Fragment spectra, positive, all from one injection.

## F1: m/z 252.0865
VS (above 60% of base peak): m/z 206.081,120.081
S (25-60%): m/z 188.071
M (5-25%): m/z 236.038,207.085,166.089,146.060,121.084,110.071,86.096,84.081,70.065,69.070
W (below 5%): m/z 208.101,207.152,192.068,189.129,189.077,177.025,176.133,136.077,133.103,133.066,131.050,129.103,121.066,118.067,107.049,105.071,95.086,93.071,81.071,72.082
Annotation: Likely n-carboxyacetyl-d-phenylalanine, O=C(O)CC(=O)NC(Cc1ccccc1)C(=O)O (C12H13NO5, [M+H]+). (p = 0.72). tR 2.2 min.
Ranked candidates for C12H13NO5 [M+H]+: n-carboxyacetyl-d-phenylalanine, O=C(O)CC(=O)NC(Cc1ccccc1)C(=O)O: 0.72 | other: 0.28
Assigned peaks: 69.070: C5H9+ | 70.065: C4H8N+ | 81.071: C6H9+ | 84.081: C5H10N+ | 107.049: C7H7O+ | 120.081: C8H10N+ phenylalanine immonium | 146.060: C9H8NO+ | 188.071: C11H10NO2+ | 206.081: C11H12NO3+

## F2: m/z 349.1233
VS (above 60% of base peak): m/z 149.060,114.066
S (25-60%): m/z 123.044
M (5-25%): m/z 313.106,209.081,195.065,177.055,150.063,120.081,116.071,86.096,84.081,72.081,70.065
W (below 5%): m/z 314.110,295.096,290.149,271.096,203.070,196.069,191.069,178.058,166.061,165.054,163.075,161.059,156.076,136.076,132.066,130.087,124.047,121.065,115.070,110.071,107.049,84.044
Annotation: Small ions: 120.081 C8H10N+, 116.071 C5H10NO2+, 86.096 C5H12N+, 84.081 C5H10N+, 72.081 C4H10N+, 70.065 C4H8N+. Candidate ion formulas, none certain: C13H21N2O9+, score 0.24. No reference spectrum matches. tR 2.3 min.

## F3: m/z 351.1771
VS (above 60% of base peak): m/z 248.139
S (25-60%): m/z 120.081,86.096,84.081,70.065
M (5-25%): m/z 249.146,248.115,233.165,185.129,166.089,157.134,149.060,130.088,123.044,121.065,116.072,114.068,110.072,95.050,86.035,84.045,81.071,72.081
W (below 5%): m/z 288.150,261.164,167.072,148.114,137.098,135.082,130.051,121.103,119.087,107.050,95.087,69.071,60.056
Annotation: Small ions: 120.081 C8H10N+, 116.072 C5H10NO2+, 95.050 C6H7O+, 86.096 C5H12N+, 84.081 C5H10N+, 84.045 C4H6NO+, 81.071 C6H9+, 72.081 C4H10N+, 70.065 C4H8N+. Often a marker: 120.081 (phenylalanine immonium), 86.096 (leucine or isoleucine immonium), 84.081 (lysine or pipecolate immonium); isomers are possible. No formula scored well. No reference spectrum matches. tR 2.5 min.

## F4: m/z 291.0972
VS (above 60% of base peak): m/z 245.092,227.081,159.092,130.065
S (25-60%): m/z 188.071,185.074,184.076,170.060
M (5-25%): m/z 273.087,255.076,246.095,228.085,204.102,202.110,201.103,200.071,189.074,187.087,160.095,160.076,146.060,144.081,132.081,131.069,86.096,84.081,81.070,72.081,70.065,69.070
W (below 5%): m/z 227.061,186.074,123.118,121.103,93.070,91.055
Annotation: Tentatively Malonyltryptophan, O=C(O)CC(=O)NC(Cc1c[nH]c2ccccc12)C(=O)O (C14H14N2O5, [M+H]+). Class: Carboxylic acids and derivatives. (p = 0.66). tR 2.5 min.
Ranked candidates for C14H14N2O5 [M+H]+: Malonyltryptophan, O=C(O)CC(=O)NC(Cc1c[nH]c2ccccc12)C(=O)O: 0.66 | other: 0.34
Assigned peaks: 69.070: C5H9+ | 70.065: C4H8N+ | 72.081: C4H10N+ | 81.070: C6H9+ | 84.081: C5H10N+ | 93.070: C7H9+ | 130.065: C9H8N+ | 132.081: C9H10N+ | 144.081: C10H10N+ | 146.060: C9H8NO+ | 159.092: C10H11N2+ | 160.076: C10H10NO+ | 170.060: C11H8NO+ | 184.076: C12H10NO+ | 187.087: C11H11N2O+ | 188.071: C11H10NO2+ | 200.071: C12H10NO2+ | 201.103: C12H13N2O+ | 204.102: C12H14NO2+ | 227.081: C13H11N2O2+ | 245.092: C13H13N2O3+ | 255.076: C14H11N2O3+ | 273.087: C14H13N2O4+

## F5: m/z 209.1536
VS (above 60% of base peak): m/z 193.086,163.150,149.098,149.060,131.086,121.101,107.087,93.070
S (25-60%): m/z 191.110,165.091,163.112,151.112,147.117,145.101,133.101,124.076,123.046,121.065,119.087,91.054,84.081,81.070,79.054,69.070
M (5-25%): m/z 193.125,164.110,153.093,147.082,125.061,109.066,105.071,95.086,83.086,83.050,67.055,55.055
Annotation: Neutral losses: C2H6O to 163.112. Small ions: 147.117 C11H15+, 133.101 C10H13+, 121.101 C9H13+, 109.066 C7H9O+, 107.087 C8H11+, 105.071 C8H9+, 95.086 C7H11+, 93.070 C7H9+, 91.054 C7H7+, 83.086 C6H11+, 83.050 C5H7O+, 81.070 C6H9+, 79.054 C6H7+, 69.070 C5H9+, 67.055 C5H7+, 55.055 C4H7+. Often a marker: 91.054 (benzyl or tropylium); isomers are possible. No formula scored well. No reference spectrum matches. tR 2.5 min.

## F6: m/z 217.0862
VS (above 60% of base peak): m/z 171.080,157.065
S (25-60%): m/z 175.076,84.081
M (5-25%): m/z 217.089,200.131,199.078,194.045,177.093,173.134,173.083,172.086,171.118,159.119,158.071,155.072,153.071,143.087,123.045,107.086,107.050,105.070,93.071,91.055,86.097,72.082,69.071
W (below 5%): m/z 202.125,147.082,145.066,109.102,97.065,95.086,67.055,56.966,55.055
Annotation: Neutral losses: C2H2O to 175.076, CH2O2 to 171.080, C2H4O2 to 157.065, CH2O2 + H2O to 153.071. Small ions: 123.045 C7H7O2+, 107.086 C8H11+, 107.050 C7H7O+, 105.070 C8H9+, 93.071 C7H9+, 91.055 C7H7+, 86.097 C5H12N+, 84.081 C5H10N+, 72.082 C4H10N+, 69.071 C5H9+. Often a marker: 84.081 (lysine or pipecolate immonium); isomers are possible. No formula scored well. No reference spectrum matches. tR 2.7 min.

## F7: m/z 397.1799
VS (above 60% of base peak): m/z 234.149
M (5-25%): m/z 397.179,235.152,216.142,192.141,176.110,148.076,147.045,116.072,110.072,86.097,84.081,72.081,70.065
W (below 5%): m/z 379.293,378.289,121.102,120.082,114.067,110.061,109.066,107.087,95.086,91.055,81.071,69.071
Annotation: Best ion formula, uncertain: C19H29N2O5S+. (p = 0.81). tR 2.8 min.
Assigned peaks: 70.065: C4H8N+ | 72.081: C4H10N+ | 84.081: C5H10N+ | 86.097: C5H12N+ | 120.082: C8H10N+ | 147.045: C9H7O2+ | 148.076: C9H10NO+ | 176.110: C8H18NOS+ | 192.141: C9H22NOS+ | 216.142: C11H22NOS+ | 234.149: C14H20NO2+ | 397.179: C19H29N2O5S+ (precursor)

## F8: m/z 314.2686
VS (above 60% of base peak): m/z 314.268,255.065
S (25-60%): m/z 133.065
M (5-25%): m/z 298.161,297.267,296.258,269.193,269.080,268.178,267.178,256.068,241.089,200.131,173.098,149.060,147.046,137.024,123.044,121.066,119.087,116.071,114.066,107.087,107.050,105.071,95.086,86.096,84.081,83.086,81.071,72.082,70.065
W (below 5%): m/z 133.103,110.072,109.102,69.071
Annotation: Best ion formula, uncertain: C18H36NO3+. (p = 0.84). tR 2.8 min.
Assigned peaks: 69.071: C5H9+ | 70.065: C4H8N+ | 72.082: C4H10N+ | 81.071: C6H9+ | 83.086: C6H11+ | 84.081: C5H10N+ | 86.096: C5H12N+ | 95.086: C7H11+ | 105.071: C8H9+ | 107.050: C7H7O+ | 107.087: C8H11+ | 109.102: C8H13+ | 116.071: C5H10NO2+ | 119.087: C9H11+ | 121.066: C8H9O+ | 123.044: C7H7O2+ | 133.065: C9H9O+ | 296.258: C18H34NO2+ | 314.268: C18H36NO3+ (precursor)

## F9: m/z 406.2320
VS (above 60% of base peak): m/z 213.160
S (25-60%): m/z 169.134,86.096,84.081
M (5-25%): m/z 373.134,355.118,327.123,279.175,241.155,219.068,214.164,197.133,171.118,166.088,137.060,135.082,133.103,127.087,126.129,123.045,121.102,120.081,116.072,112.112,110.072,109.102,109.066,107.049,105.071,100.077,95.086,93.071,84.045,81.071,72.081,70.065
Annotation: C21H32N3O5+; most likely C21H31N3O5 as [M+H]+. No structure assigned. (p = 0.75). tR 3.0 min.
Assigned peaks: 70.065: C4H8N+ | 72.081: C4H10N+ | 81.071: C6H9+ | 84.045: C4H6NO+ | 84.081: C5H10N+ | 86.096: C5H12N+ | 93.071: C7H9+ | 95.086: C7H11+ | 100.077: C5H10NO+ | 105.071: C8H9+ | 107.049: C7H7O+ | 109.066: C7H9O+ | 109.102: C8H13+ | 110.072: C5H8N3+ | 112.112: C7H14N+ | 116.072: C5H10NO2+ | 120.081: C8H10N+ | 121.102: C9H13+ | 123.045: C7H7O2+ | 127.087: C6H11N2O+ | 137.060: C8H9O2+ | 169.134: C9H17N2O+ | 171.118: C13H15+ | 197.133: C15H17+ | 213.160: C11H21N2O2+ | 241.155: C12H21N2O3+ | 279.175: C20H23O+

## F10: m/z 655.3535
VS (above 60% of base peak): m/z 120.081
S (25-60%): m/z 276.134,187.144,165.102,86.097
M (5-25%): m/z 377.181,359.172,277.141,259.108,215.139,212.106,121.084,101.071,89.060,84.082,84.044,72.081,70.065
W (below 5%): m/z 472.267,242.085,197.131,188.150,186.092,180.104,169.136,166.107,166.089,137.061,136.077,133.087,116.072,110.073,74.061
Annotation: Small ions: 120.081 C8H10N+, 101.071 C4H9N2O+, 89.060 C4H9O2+, 86.097 C5H12N+, 84.082 C5H10N+, 84.044 C4H6NO+, 72.081 C4H10N+, 70.065 C4H8N+. Often a marker: 120.081 (phenylalanine immonium), 86.097 (leucine or isoleucine immonium); isomers are possible. No formula scored well. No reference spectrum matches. tR 3.0 min.

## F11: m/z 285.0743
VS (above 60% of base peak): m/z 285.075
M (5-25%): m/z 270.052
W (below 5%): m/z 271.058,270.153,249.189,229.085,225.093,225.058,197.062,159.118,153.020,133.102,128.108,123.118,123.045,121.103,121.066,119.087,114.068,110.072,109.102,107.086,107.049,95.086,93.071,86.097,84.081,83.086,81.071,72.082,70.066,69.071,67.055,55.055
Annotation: Small ions: 133.102 C10H13+, 128.108 C7H14NO+, 123.045 C7H7O2+, 121.066 C8H9O+, 107.086 C8H11+, 95.086 C7H11+, 93.071 C7H9+, 86.097 C5H12N+, 84.081 C5H10N+, 83.086 C6H11+, 81.071 C6H9+, 72.082 C4H10N+, 70.066 C4H8N+, 69.071 C5H9+, 67.055 C5H7+, 55.055 C4H7+. Often a marker: 86.097 (leucine or isoleucine immonium), 84.081 (lysine or pipecolate immonium); isomers are possible. No formula scored well. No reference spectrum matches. tR 3.3 min.

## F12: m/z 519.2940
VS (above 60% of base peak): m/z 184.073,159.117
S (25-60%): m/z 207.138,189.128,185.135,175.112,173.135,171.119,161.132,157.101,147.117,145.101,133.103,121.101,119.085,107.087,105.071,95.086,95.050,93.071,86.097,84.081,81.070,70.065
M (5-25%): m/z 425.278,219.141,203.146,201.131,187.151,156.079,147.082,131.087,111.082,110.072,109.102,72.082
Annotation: Small ions: 161.132 C12H17+, 159.117 C12H15+, 157.101 C12H13+, 147.117 C11H15+, 145.101 C11H13+, 121.101 C9H13+, 119.085 C9H11+, 111.082 C7H11O+, 109.102 C8H13+, 107.087 C8H11+, 105.071 C8H9+, 95.086 C7H11+, 95.050 C6H7O+, 93.071 C7H9+, 86.097 C5H12N+, 84.081 C5H10N+, 81.070 C6H9+, 72.082 C4H10N+, 70.065 C4H8N+. Often a marker: 84.081 (lysine or pipecolate immonium), 70.065 (proline immonium); isomers are possible. No formula scored well. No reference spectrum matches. tR 3.4 min.

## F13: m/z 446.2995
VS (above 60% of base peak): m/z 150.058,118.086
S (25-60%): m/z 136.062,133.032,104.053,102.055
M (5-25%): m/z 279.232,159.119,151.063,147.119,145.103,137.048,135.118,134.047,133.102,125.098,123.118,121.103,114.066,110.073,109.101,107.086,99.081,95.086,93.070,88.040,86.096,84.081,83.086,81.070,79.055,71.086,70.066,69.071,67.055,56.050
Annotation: Small ions: 133.102 C10H13+, 118.086 C5H12NO2+, 109.101 C8H13+, 107.086 C8H11+, 102.055 C4H8NO2+, 99.081 C6H11O+, 95.086 C7H11+, 93.070 C7H9+, 88.040 C3H6NO2+, 86.096 C5H12N+, 84.081 C5H10N+, 83.086 C6H11+, 81.070 C6H9+, 79.055 C6H7+, 71.086 C5H11+, 70.066 C4H8N+, 69.071 C5H9+, 67.055 C5H7+, 56.050 C3H6N+. No formula scored well. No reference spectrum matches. tR 3.4 min.

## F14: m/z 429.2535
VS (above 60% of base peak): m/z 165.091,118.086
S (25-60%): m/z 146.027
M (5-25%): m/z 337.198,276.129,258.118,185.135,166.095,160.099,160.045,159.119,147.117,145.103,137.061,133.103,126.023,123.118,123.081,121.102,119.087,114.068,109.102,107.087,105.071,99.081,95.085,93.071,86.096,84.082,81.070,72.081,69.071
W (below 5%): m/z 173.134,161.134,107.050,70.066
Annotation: Small ions: 147.117 C11H15+, 121.102 C9H13+, 118.086 C5H12NO2+, 109.102 C8H13+, 107.087 C8H11+, 105.071 C8H9+, 99.081 C6H11O+, 95.085 C7H11+, 93.071 C7H9+, 86.096 C5H12N+, 84.082 C5H10N+, 81.070 C6H9+, 72.081 C4H10N+, 69.071 C5H9+. No formula scored well. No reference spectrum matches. tR 3.7 min.

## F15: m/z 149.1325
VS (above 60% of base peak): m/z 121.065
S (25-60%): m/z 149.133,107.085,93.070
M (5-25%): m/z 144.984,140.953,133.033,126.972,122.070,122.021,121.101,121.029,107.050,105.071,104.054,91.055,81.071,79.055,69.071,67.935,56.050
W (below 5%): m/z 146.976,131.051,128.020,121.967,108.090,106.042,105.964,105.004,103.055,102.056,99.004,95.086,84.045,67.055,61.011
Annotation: The ion is C11H17+. A better scan would help confirm this. tR 3.9 min.

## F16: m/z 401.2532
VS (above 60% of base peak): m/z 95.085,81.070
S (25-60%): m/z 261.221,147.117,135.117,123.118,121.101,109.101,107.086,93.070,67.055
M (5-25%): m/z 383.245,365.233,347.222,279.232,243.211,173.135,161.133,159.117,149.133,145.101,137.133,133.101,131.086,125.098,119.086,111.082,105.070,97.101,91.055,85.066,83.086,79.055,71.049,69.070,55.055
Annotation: C21H37O7+; most likely C21H36O7 as [M+H]+. No structure assigned. (p = 0.73). tR 4.0 min.
Assigned peaks: 55.055: C4H7+ | 67.055: C5H7+ | 69.070: C5H9+ | 71.049: C4H7O+ | 79.055: C6H7+ | 81.070: C6H9+ | 83.086: C6H11+ | 85.066: C5H9O+ | 91.055: C7H7+ | 93.070: C7H9+ | 95.085: C7H11+ | 97.101: C7H13+ | 105.070: C8H9+ | 107.086: C8H11+ | 109.101: C8H13+ | 111.082: C7H11O+ | 119.086: C9H11+ | 121.101: C9H13+ | 131.086: C10H11+ | 133.101: C10H13+ | 135.117: C10H15+ | 137.133: C10H17+ | 145.101: C11H13+ | 147.117: C11H15+ | 149.133: C11H17+ | 159.117: C12H15+ | 161.133: C12H17+ | 243.211: C18H27+ | 261.221: C18H29O+ | 279.232: C18H31O2+ | 347.222: C21H31O4+ | 365.233: C21H33O5+ | 383.245: C21H35O6+

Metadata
Source: Mus musculus
Instrument: Q-Exactive
Preparation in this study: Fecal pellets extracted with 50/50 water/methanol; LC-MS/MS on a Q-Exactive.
Extract: 50/50 water/methanol
Time: collection 1
Medium: high-fat diet
Latitude and longitude as deposited: 32.84 N, 117.26 W
Setting: On counter
Material: feces
Cage: 12
Treatment: room air control
Genotype: LDLR knockout
Dose: 4 weeks
Title: Mouse Fecal Metabolites
